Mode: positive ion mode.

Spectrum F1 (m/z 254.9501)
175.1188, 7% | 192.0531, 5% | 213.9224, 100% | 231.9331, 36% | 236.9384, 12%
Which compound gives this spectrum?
Likely inorganic or metal-containing ion. Estimated probability 0.80. Retention time: 105 s.

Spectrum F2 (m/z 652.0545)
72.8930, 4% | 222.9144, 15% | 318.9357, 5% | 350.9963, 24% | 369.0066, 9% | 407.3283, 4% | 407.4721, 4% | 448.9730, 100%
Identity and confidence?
Likely inorganic or metal-containing ion. Estimated probability 0.80. Retention time: 85 s.

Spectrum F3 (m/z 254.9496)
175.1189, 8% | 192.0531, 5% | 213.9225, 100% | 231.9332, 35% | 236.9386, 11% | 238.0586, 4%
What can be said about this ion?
Likely inorganic or metal-containing ion. Estimated probability 0.80. Retention time: 95 s.

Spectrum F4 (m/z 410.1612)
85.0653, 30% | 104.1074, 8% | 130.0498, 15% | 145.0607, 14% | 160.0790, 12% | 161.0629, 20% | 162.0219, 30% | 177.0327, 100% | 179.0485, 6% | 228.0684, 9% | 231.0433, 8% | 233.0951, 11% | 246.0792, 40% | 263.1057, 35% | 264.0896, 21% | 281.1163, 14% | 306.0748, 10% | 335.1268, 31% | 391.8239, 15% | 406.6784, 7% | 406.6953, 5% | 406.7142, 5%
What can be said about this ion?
Small ions: 145.0607 C5H9N2O3+, 130.0498 C5H8NO3+, 104.1074 C5H14NO+, 85.0653 C5H9O+. No confident formula. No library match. Retention time: 115 s.

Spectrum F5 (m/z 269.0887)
136.0618, 53% | 137.0458, 100% = C5H5N4O+ | 137.0587, 15% = C6H7N3O+• | 137.0649, 47%
What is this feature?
[M+H]+ of C10H12N4O5, probably Inosine, O=c1nc[nH]c2c1ncn2C1OC(CO)C(O)C1O. Class: Purine nucleosides. Estimated probability 0.78. Retention time: 91 s.
Ranked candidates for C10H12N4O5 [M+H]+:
- Inosine, O=c1nc[nH]c2c1ncn2C1OC(CO)C(O)C1O, p=0.78
- Allopurinol riboside, OCC1OC(n2ncc3c(O)ncnc32)C(O)C1O, p=0.12
- none of these, p=0.10

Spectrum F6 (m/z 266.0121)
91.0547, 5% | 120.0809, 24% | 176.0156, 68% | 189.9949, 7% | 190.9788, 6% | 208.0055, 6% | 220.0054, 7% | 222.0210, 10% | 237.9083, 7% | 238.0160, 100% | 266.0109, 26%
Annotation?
Likely iron adduct ion: FeC10H12NO4+. Estimated probability 0.74. Retention time: 110 s.

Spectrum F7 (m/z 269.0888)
136.0617, 57% | 137.0458, 100% = C5H5N4O+ | 137.0588, 16% = C6H7N3O+• | 137.0650, 54%
What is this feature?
[M+H]+ of C10H12N4O5, probably Inosine, O=c1nc[nH]c2c1ncn2C1OC(CO)C(O)C1O. Class: Purine nucleosides. Estimated probability 0.78. Retention time: 99 s.
Ranked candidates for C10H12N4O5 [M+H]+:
- Inosine, O=c1nc[nH]c2c1ncn2C1OC(CO)C(O)C1O, p=0.78
- Allopurinol riboside, OCC1OC(n2ncc3c(O)ncnc32)C(O)C1O, p=0.12
- none of these, p=0.10

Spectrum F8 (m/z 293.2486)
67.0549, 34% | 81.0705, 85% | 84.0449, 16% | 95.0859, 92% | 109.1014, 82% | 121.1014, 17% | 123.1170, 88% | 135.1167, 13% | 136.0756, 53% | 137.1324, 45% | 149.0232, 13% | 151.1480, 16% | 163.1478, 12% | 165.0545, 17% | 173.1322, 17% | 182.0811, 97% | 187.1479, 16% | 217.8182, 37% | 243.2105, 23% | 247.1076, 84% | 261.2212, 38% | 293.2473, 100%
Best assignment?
Small ions: 163.1478 C12H19+, 151.1480 C11H19+, 137.1324 C10H17+, 135.1167 C10H15+, 123.1170 C9H15+, 121.1014 C9H13+, 109.1014 C8H13+, 95.0859 C7H11+, 84.0449 C4H6NO+, 81.0705 C6H9+, 67.0549 C5H7+. No confident formula. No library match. Retention time: 108 s.

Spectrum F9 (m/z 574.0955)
97.0287, 6% = C5H5O2+ | 136.0617, 38% = C5H6N5+ | 159.0278, 10% | 174.0386, 47% = C4H6N4O4+• | 291.0699, 11% | 306.0807, 100% | 348.0699, 7% | 428.0368, 9% = C10H16N5O10P2+
Which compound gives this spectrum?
Tentative composition C16H26N5O14P2+. Estimated probability 0.61. Retention time: 91 s.
Ranked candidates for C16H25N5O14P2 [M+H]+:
- CC1OC(OP(=O)(O)OP(=O)(O)OCC2OC(n3cnc4c(N)ncnc43)C(O)C2O)C(O)C(O)C1O, p=0.34
- Nc1ncnc2c1ncn2C1OC(COP(=O)(O)OP(=O)(O)C2OC(CO)C(O)C(O)C2O)C(O)C1O, p=0.08
- CC(OP(=O)(OCC1OC(n2cnc3c(N)ncnc32)C(O)C1O)OP(=O)(O)O)C(O)C(O)C(O)C=O, p=0.04
- none of these, p=0.54

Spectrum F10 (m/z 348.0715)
112.0759, 12% = C6H10NO+ | 136.0617, 100% = C5H6N5+ protonated adenine | 140.0705, 15% | 185.0555, 5% = C7H9N2O4+ | 203.0660, 5% | 231.0610, 4% | 348.0700, 5% = precursor
Identity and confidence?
[M+H]+ of C10H14N5O7P, probably adenosine 5'-monophosphate, Nc1ncnc2c1ncn2C1OC(COP(=O)(O)O)C(O)C1O. Class: Purine nucleotides. Estimated probability 0.75. Retention time: 80 s.
Ranked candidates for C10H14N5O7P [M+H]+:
- adenosine 5'-monophosphate, Nc1ncnc2c1ncn2C1OC(COP(=O)(O)O)C(O)C1O, p=0.75
- 2'-Adenylic acid, Nc1ncnc2c1ncn2C1OC(CO)C(O)C1OP(=O)(O)O, p=0.05
- 3'-AMP, Nc1ncnc2c1ncn2C1OC(CO)C(OP(=O)(O)O)C1O, p=0.04
- 7-(5-O-phosphono-ribofuranosyl)-7H-purin-2-amine, N=c1nc2ncn(C3OC(COP(=O)(O)O)C(O)C3O)c2c[nH]1, p=0.03
- none of these, p=0.13

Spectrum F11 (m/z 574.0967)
97.0287, 9% = C5H5O2+ | 136.0617, 100% = C5H6N5+ | 218.1751, 13% | 232.0827, 10% | 348.0697, 14% | 428.0362, 28%
Best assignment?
C16H26N5O14P2+; most likely C16H25N5O14P2 as [M+H]+. No structure assigned. Class: Purine nucleotides. Estimated probability 0.99. Retention time: 82 s.
Ranked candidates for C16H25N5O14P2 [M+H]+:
- CC1OC(OP(=O)(O)OP(=O)(O)OCC2OC(n3cnc4c(N)ncnc43)C(O)C2O)C(O)C(O)C1O, p=0.17
- CC(OP(=O)(OCC1OC(n2cnc3c(N)ncnc32)C(O)C1O)OP(=O)(O)O)C(O)C(O)C(O)C=O, p=0.04
- none of these, p=0.79

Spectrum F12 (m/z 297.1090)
85.0401, 9% = C3H5N2O+ | 88.0398, 20% = C3H6NO2+ | 136.0757, 29% = C8H10NO+ | 165.0546, 37% = C9H9O3+ | 182.0811, 100% = C9H12NO3+ | 191.0814, 8% = C10H11N2O2+ | 216.0654, 29% = C12H10NO3+ loss of CH7NO3 | 233.0921, 10% = C12H13N2O3+ loss of CH2O2 + H2O | 237.0869, 23% = C11H13N2O4+ loss of C2H4O2 | 251.1025, 55% = C12H15N2O4+ loss of CH2O2 | 261.0870, 4% = C13H13N2O4+ loss of 2 H2O | 262.0709, 26% = C13H12NO5+ loss of H2O + NH3 | 273.8893, 8% | 279.0973, 7% = C13H15N2O5+ loss of H2O | 291.8997, 7% | 297.1081, 9% = precursor
What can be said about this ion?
Likely Aspartyltyrosine, NC(CC(=O)O)C(=O)NC(Cc1ccc(O)cc1)C(=O)O or a close isomer (C13H16N2O6, [M+H]+). Class: Carboxylic acids and derivatives. Estimated probability 0.73. Retention time: 101 s.
Ranked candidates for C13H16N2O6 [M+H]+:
- Aspartyltyrosine, NC(CC(=O)O)C(=O)NC(Cc1ccc(O)cc1)C(=O)O, p=0.73
- none of these, p=0.27

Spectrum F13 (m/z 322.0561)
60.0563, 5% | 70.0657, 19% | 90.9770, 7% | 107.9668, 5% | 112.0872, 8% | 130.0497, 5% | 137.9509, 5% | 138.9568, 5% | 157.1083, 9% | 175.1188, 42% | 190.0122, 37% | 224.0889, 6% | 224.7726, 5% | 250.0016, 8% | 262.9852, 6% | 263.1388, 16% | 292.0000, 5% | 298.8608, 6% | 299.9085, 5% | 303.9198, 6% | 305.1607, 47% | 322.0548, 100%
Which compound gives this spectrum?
Small ions: 157.1083 C6H13N4O+, 70.0657 C4H8N+. No confident formula. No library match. Retention time: 98 s.

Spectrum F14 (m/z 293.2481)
67.0549, 26% = C5H7+ | 81.0704, 85% = C6H9+ | 95.0859, 82% = C7H11+ | 109.1014, 73% = C8H13+ | 121.1011, 15% = C9H13+ | 123.1169, 80% = C9H15+ | 135.1167, 16% = C10H15+ | 137.1324, 37% = C10H17+ | 147.1167, 10% = C11H15+ | 149.0232, 13% | 149.1325, 11% = C11H17+ | 151.1480, 16% = C11H19+ | 159.0276, 31% | 163.1116, 11% = C11H15O+ | 170.0809, 15% | 173.1322, 14% | 243.2106, 23% = C18H27+ loss of CH6O2 | 247.0748, 16% | 252.9733, 10% | 261.2209, 30% = C18H29O+ loss of CH4O | 274.8888, 9% | 293.2472, 100% = precursor
Which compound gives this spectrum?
C19H33O2+; most likely C19H32O2 as [M+H]+. No structure assigned. Estimated probability 0.89. Retention time: 83 s.

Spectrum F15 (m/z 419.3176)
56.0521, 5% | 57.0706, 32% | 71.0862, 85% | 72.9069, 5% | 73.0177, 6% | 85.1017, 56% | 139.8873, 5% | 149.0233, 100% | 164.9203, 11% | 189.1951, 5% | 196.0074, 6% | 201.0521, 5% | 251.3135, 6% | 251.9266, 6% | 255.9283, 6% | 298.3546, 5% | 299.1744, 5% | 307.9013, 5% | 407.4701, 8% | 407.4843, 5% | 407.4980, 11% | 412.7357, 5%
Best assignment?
Small ions: 85.1017 C6H13+, 71.0862 C5H11+, 57.0706 C4H9+. Tentative formulas, best first: C26H43O4+, score 0.39. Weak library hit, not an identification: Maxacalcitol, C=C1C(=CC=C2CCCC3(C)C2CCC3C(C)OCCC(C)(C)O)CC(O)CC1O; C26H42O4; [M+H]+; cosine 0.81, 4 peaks. Retention time: 113 s.

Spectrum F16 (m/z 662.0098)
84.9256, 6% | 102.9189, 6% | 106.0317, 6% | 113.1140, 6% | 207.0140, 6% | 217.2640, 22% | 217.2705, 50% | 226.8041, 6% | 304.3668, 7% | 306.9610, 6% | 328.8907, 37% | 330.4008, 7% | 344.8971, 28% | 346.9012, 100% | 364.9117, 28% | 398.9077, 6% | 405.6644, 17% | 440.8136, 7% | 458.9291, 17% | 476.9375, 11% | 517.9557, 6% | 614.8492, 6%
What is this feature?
Likely inorganic or metal-containing ion. Estimated probability 0.65. Retention time: 85 s.

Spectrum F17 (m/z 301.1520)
168.0515, 10% | 169.0548, 8% | 212.1392, 9% = C10H18N3O2+ loss of C2H3NO3 | 255.1449, 14% = C11H19N4O3+ loss of CH2O2 | 258.1447, 100% = C11H20N3O4+ loss of HNCO | 284.1241, 9% = C12H18N3O5+ loss of NH3 | 301.1504, 90% = precursor
What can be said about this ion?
C12H21N4O5+; most likely C12H20N4O5 as [M+H]+. No structure assigned. Estimated probability 0.73. Retention time: 109 s.

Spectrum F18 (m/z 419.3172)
57.0706, 24% = C4H9+ | 61.0307, 4% | 63.9469, 4% | 71.0861, 71% = C5H11+ | 72.0814, 10% | 85.1017, 59% = C6H13+ | 127.1481, 7% = C9H19+ | 149.0233, 100% = C8H5O3+ | 164.9204, 10% | 167.0340, 6% = C8H7O4+ | 169.1852, 4% | 171.1489, 20% | 173.0919, 5% | 192.9774, 4% | 199.1439, 10% | 200.0579, 4% | 286.8846, 5% | 317.9554, 4% | 405.3984, 5% | 405.4150, 5% | 405.4492, 5% | 405.4643, 5%
Best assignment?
C26H43O4+; most likely C26H42O4 as [M+H]+. No structure assigned. Class: Benzene and substituted derivatives. Estimated probability 0.94. Retention time: 106 s.
Ranked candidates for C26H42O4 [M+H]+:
- Diisononyl phthalate, CC(C)CCCCCCOC(=O)c1ccccc1C(=O)OCCCCCCC(C)C, p=0.30
- Bis(3,5,5-trimethylhexyl) phthalate, CC(CCOC(=O)c1ccccc1C(=O)OCCC(C)CC(C)(C)C)CC(C)(C)C, p=0.05
- bis(2,4-dimethylheptyl) benzene-1,2-dicarboxylate, CCCC(C)CC(C)COC(=O)c1ccccc1C(=O)OCC(C)CC(C)CCC, p=0.03
- none of these, p=0.62

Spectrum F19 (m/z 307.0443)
76.0399, 18% = C2H6NO2+ | 84.0450, 69% = C4H6NO+ | 130.0499, 100% = C5H8NO3+ | 131.0452, 6% = C4H7N2O3+ | 140.0164, 6% | 162.0221, 6% | 174.0386, 94% = C4H6N4O4+• | 175.0016, 35% = C5H4KN4O+ | 175.0357, 27% = C5H7N2O5+ | 175.0421, 99% | 177.0328, 30% | 179.0484, 17% | 199.0712, 6% = C8H11N2O4+ | 209.0050, 6% | 211.0205, 8% | 231.0433, 33% | 235.0204, 20% | 243.0433, 12% | 257.0768, 10% | 290.0562, 4% | 307.0439, 32% = precursor
Best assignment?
[M+K]+ of C10H12N4O5; best candidate, uncertain: Inosine, O=c1nc[nH]c2c1ncn2C1OC(CO)C(O)C1O. This ion alone may not settle the call. Estimated probability 0.66. Retention time: 94 s.

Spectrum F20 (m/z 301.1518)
212.1392, 8% = C10H18N3O2+ loss of C2H3NO3 | 255.1449, 12% = C11H19N4O3+ loss of CH2O2 | 258.1447, 100% = C11H20N3O4+ loss of HNCO | 284.1240, 8% = C12H18N3O5+ loss of NH3 | 301.1505, 84% = precursor
Identity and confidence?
C12H21N4O5+; most likely C12H20N4O5 as [M+H]+. No structure assigned. Estimated probability 0.74. Retention time: 102 s.

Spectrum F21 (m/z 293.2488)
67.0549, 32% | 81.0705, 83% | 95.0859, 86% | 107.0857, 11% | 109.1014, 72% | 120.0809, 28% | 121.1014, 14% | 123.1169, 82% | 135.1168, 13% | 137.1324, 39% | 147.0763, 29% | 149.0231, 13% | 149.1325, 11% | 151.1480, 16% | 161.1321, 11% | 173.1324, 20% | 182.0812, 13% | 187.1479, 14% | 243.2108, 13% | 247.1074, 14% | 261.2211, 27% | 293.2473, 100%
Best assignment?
Small ions: 161.1321 C12H17+, 151.1480 C11H19+, 149.1325 C11H17+, 137.1324 C10H17+, 135.1168 C10H15+, 123.1169 C9H15+, 121.1014 C9H13+, 109.1014 C8H13+, 107.0857 C8H11+, 95.0859 C7H11+, 81.0705 C6H9+, 67.0549 C5H7+. Tentative formulas, best first: C19H33O2+, score 0.44. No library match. Retention time: 116 s.

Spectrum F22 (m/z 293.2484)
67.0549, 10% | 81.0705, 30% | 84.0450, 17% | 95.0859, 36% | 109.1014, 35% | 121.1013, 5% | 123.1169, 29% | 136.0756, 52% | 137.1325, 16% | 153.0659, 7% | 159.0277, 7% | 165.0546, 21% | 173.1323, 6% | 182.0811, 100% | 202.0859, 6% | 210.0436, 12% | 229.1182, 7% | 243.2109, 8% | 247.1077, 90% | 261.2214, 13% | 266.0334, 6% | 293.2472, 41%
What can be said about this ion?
The ion is C19H33O2+. Some main peaks are unassigned, so the spectrum may be mixed. Retention time: 101 s.

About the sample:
Sample origin: Euploea core
Acquired on: Q Exactive
Study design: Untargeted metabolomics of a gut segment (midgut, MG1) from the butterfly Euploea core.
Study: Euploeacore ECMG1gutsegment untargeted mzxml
